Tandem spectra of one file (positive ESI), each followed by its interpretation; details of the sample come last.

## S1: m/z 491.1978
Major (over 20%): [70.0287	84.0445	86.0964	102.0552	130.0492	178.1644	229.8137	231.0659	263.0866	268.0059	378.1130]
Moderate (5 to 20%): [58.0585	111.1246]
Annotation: Low-mass fragments fit 102.0552 C4H8NO2+, 86.0964 C5H12N+, 84.0445 C4H6NO+, 70.0287 C3H4NO+. Possible markers: 86.0964 (leucine or isoleucine immonium), 84.0445 (glutamate or glutamine fragment). Formula candidates: C19H31N4O11+ (score 0.45, explains 67%). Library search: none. Elutes at 13.2 min. CE 50.

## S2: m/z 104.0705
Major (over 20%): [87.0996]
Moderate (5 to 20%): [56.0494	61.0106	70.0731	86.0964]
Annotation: C4H10NO2+; most likely C4H9NO2 as [M+H]+. No structure assigned. Some main peaks are unassigned, so the spectrum may be mixed. The spectrum may be mixed. Elutes at 13.2 min. CE 50.

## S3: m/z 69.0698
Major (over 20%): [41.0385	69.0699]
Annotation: Best ion formula, uncertain: C5H9+. May be an in-source fragment. Confidence 0.81. Elutes at 13.2 min. CE 50.
Assigned peaks: 41.0385 C3H5+ loss of C2H4 | 69.0699 C5H9+ precursor

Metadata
Organism or sample type: Escherichia coli
Acquired on: Thermo Orbitrap Exploris 240
Sample metadata: material: culture supernatant; time: 2 h; dose: 4x MIC; strain: clinical isolate
Title: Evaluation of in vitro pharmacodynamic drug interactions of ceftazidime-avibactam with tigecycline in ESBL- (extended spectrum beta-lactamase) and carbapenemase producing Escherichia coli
